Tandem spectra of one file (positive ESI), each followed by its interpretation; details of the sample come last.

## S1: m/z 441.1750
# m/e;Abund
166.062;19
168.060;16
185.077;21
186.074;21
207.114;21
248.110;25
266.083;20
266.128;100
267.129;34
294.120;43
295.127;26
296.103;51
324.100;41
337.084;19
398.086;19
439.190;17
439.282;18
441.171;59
Candidate ion formulas, none certain: C22H25N4O6+ (score 0.10, explains 88%). Retention 4.4 min.

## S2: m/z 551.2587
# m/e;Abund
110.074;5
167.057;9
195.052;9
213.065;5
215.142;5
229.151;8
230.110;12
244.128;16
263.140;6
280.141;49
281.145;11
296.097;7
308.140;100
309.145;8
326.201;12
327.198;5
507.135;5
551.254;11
Likely formula C28H34N6O6 ([M+H]+, ion C28H35N6O6+). Likely class: Carboxylic acids and derivatives. A better scan would help confirm this. Retention 4.5 min.
Peak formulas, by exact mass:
  551.254 precursor
  296.097 C11H14N5O5+
  215.142 C15H19O+
  213.065 C12H9N2O2+
  195.052 C7H7N4O3+

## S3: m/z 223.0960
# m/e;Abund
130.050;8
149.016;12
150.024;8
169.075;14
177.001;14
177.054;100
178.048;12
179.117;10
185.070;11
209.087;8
Composition C12H15O4+; not identified further. A better scan would help confirm this. Retention 4.7 min.
Candidates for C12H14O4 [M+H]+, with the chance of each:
  30% Diethyl phthalate, CCOC(=O)c1ccccc1C(=O)OCC
  70% not listed
Peak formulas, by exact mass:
  177.054 C10H9O3+ loss of C2H6O

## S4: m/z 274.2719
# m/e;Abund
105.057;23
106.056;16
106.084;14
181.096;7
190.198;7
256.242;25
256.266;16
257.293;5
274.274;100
Best ion formula, uncertain: C16H36NO2+. A better scan would help confirm this. Retention 4.7 min.

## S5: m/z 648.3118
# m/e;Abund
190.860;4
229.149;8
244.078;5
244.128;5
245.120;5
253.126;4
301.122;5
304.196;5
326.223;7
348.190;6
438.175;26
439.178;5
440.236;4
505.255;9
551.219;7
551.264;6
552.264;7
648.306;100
Likely formula C31H43N7O7 ([M+Na]+, ion C31H43N7NaO7+). Another ion of the same compound would help confirm this. Retention 4.4 min.

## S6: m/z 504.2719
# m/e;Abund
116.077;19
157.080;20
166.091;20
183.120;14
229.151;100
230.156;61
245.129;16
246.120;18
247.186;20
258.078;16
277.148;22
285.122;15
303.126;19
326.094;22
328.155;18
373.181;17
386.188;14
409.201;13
Best ion formula, uncertain: C26H38N3O7+. A better scan would help confirm this. Retention 4.3 min.
Candidates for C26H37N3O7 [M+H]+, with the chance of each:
  10% CCC(C)C(NC(=O)C1CCCN1C(=O)C(NC(=O)c1ccccc1OC(C)=O)C(C)CC)C(=O)O
  90% not listed
Peak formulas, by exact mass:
  373.181 C25H25O3+ loss of CH13N3O4
  328.155 C19H22NO4+ loss of C7H16N2O3
  326.094 C13H16N3O7+ loss of C13H22
  303.126 C17H19O5+
  285.122 C16H17N2O3+
  245.129 C14H17N2O2+
  230.156 C15H20NO+

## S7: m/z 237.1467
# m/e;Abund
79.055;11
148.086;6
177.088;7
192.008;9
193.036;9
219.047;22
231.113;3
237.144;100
Best ion formula, uncertain: C12H22NaO3+. Another ion of the same compound would help confirm this. Retention 4.4 min.

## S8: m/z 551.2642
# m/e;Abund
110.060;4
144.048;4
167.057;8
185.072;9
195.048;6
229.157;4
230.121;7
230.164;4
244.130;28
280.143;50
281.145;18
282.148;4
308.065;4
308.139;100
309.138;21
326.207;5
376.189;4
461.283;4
Likely formula C28H34N6O6 ([M+H]+, ion C28H35N6O6+). Likely class: Carboxylic acids and derivatives. A better scan would help confirm this. Retention 4.5 min.
Peak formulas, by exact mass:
  326.207 C16H28N3O4+
  309.138 C22H17N2+
  244.130 C10H18N3O4+
  229.157 C16H21O+
  185.072 C11H9N2O+
  167.057 C6H7N4O2+
  110.060 C6H8NO+

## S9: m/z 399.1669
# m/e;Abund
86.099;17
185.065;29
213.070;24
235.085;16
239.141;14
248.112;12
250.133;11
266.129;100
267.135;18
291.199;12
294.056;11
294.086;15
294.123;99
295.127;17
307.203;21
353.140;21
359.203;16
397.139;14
Candidate ion formulas, none certain: C18H28N2O6P+ (score 0.12, explains 74%). Retention 4.3 min.

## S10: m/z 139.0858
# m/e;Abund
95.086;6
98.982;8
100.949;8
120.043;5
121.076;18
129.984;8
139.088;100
Best ion formula, uncertain: C7H11N2O+. Retention 4.7 min.

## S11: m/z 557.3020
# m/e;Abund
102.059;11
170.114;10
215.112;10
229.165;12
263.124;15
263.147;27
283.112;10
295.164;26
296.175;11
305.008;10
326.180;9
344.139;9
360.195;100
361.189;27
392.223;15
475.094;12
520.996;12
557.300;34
Best ion formula, uncertain: C29H41N4O7+. A better scan would help confirm this. Retention 4.5 min.
Peak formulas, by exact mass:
  557.300 precursor
  392.223 C25H30NO3+ loss of C4H11N3O4
  296.175 C18H22N3O+
  295.164 C15H23N2O4+
  283.112 C21H15O+
  263.124 C10H19N2O6+
  229.165 C10H21N4O2+
  215.112 C8H15N4O3+

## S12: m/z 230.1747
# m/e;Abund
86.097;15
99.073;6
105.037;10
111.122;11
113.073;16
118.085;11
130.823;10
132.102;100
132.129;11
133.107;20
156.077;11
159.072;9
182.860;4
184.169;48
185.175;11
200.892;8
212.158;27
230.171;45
Likely formula C12H23NO3 ([M+H]+, ion C12H24NO3+). Likely class: Carboxylic acids and derivatives. A better scan would help confirm this. Retention 4.2 min.
Peak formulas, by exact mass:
  184.169 C11H22NO+ loss of CH2O2
  132.102 C6H14NO2+ loss of C6H10O
  118.085 C5H12NO2+ loss of C7H12O
  86.097 C5H12N+ loss of C7H12O3

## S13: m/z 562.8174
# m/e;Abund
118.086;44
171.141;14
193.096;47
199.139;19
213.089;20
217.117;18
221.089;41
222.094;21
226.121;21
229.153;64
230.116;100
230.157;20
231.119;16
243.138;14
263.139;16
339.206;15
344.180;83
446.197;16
Low-mass fragments fit 118.086 C5H12NO2+. Retention 4.2 min.

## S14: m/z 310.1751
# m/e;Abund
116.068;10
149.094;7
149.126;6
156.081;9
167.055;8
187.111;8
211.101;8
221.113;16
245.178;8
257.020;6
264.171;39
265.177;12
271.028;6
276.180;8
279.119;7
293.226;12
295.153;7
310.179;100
Best ion formula, uncertain: C15H24N3O4+. Another ion of the same compound would help confirm this. Retention 4.4 min.
Peak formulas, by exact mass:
  310.179 precursor
  264.171 C14H22N3O2+ loss of CH2O2
  187.111 C13H15O+ loss of C2H9N3O3
  156.081 C11H10N+ loss of C4H14N2O4

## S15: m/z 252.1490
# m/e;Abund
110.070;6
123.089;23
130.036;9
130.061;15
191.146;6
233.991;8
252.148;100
Best ion formula, uncertain: C16H18N3+. A better scan would help confirm this. Retention 4.4 min.

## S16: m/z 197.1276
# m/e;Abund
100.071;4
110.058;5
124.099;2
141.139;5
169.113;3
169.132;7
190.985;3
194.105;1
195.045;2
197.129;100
Best ion formula, uncertain: C10H17N2O2+. Retention 4.3 min.
Peak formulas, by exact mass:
  197.129 precursor
  169.132 C9H17N2O+ loss of CO
  141.139 C8H17N2+ loss of C2O2
  110.058 C6H8NO+ loss of C4H9NO

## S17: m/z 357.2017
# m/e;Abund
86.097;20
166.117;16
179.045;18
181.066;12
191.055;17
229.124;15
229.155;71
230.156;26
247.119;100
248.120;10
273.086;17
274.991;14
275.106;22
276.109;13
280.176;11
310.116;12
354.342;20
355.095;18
Candidate ion formulas, none certain: C17H29N2O6+ (score 0.11, explains 57%). Low-mass fragments fit 86.097 C5H12N+. Often a marker: 86.097 (leucine or isoleucine immonium); isomers are possible. Retention 4.3 min.

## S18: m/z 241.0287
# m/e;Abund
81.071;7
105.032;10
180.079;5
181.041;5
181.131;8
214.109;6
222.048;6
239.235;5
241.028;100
Best ion formula, uncertain: C12H10NaO2S+. Another ion of the same compound would help confirm this. Retention 4.4 min.

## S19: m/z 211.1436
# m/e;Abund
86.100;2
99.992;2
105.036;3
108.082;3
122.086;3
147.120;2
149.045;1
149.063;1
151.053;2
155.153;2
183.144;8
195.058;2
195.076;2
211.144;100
Composition C11H19N2O2+; not identified further. A better scan would help confirm this. Retention 4.6 min.

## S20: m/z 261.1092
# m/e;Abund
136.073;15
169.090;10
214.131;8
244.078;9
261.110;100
Best ion formula, uncertain: C15H17O4+. A better scan would help confirm this. Retention 4.2 min.

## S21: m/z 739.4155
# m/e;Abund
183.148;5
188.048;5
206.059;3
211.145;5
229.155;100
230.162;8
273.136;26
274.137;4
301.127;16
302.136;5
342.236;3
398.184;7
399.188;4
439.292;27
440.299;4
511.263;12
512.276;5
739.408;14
Likely formula C37H54N8O8 ([M+H]+, ion C37H55N8O8+). Likely class: Carboxylic acids and derivatives. Retention 4.8 min.
Peak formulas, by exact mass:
  739.408 precursor
  229.155 C11H21N2O3+
  211.145 C11H19N2O2+
  183.148 C10H19N2O+

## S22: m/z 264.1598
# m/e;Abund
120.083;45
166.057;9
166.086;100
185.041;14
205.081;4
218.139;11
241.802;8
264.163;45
[M+H]+ of C15H21NO3; best candidate, uncertain: Phe-C6:0, CCCCCC(=O)NC(Cc1ccccc1)C(=O)O. Retention 4.3 min.
Candidates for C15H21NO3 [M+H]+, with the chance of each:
  57% Phe-C6:0, CCCCCC(=O)NC(Cc1ccccc1)C(=O)O
  13% 2-(4-methylpentanoylamino)-3-phenylpropanoic acid, CC(C)CCC(=O)NC(Cc1ccccc1)C(=O)O
  30% not listed
Peak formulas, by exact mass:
  166.086 C9H12NO2+ loss of C6H10O

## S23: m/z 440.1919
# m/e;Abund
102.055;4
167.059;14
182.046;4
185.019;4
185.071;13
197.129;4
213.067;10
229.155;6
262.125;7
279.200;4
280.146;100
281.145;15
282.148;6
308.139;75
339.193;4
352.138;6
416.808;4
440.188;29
Likely formula C22H25N5O5 ([M+H]+, ion C22H26N5O5+). A better scan would help confirm this. Retention 4.4 min.
Candidates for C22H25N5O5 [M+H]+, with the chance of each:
  13% CC(C)CC(NC(=O)c1cc2c(cn1)[nH]c1ccccc12)C(=O)NC(CC(N)=O)C(=O)O (in silico)
  87% not listed
Peak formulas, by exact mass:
  440.188 precursor
  352.138 C18H18N5O3+ loss of C4H8O2
  280.146 C17H18N3O+ loss of C5H8N2O4
  262.125 C18H16NO+ loss of C4H10N4O4
  185.071 C11H9N2O+
  167.059 C11H7N2+
  102.055 C4H8NO2+

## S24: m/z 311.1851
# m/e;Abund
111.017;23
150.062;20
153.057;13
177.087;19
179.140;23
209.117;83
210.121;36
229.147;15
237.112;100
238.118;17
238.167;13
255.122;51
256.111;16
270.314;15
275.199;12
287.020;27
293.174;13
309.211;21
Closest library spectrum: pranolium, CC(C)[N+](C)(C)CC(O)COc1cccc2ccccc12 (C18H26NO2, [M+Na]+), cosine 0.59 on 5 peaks; too weak to name it. Candidate ion formulas, none certain: C13H23N6O3+ (score 0.36, explains 78%). Mass differences fit H2O to 293.174, C4H8 to 255.122. Low-mass fragments fit 111.017 C4H3N2O2+. Retention 4.9 min.

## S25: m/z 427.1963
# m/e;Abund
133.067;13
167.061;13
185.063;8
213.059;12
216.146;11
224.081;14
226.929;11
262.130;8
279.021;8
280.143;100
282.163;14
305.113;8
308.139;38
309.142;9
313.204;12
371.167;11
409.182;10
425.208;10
Likely formula C22H26N4O5 ([M+H]+, ion C22H27N4O5+). Retention 4.7 min.
Candidates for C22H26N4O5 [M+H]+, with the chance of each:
  7% CC(C)CC(NC(=O)c1cc2c(cn1)[nH]c1ccccc12)C(=O)NC(C(=O)O)C(C)O
  6% CCC(C)C(NC(=O)c1cc2c(cn1)[nH]c1ccccc12)C(=O)NC(C(=O)O)C(C)O
  87% not listed
Peak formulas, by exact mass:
  409.182 C22H25N4O4+ loss of H2O
  371.167 C19H23N4O4+ loss of C3H4O
  313.204 C18H25N4O+ loss of C4H2O4
  308.139 C18H18N3O2+ loss of C4H9NO3
  280.143 C17H18N3O+ loss of C5H9NO4
  224.081 C13H10N3O+
  213.059 C7H9N4O4+
  167.061 C11H7N2+

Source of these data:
Organism or sample type: Staphylococcus epidermidis
MS platform: maXis
Study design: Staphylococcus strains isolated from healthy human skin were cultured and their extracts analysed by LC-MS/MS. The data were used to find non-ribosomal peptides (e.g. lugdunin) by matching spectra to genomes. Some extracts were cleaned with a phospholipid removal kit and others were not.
This injection: extract: methanol; setting: healthy human skin isolate; medium: Tryptic Soy Broth; material: bacterial culture supernatant extract
Title: Staphylococcus healthy skin isolates
MassIVE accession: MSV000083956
